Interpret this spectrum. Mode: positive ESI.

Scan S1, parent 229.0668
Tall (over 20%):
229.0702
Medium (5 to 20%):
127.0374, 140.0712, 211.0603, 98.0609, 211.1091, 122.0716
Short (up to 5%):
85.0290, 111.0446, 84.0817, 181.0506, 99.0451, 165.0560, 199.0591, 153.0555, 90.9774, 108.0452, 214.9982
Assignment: By mass alone: 153.0555 C8H9O3+, 108.0452 C6H6NO+, 99.0451 C5H7O2+, 98.0609 C5H8NO+, 84.0817 C5H10N+. Possible markers: 84.0817 (lysine or pipecolate immonium). Eluted at 0.5 min.

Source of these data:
Organism or sample type: Mus musculus
Mass spectrometer: Q Exactive
Time: day 75
Material: feces
Extract: methanol-water (4:1)
Treatment: normal chow diet (control)
Method: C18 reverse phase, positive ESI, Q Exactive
Health: healthy
Dataset: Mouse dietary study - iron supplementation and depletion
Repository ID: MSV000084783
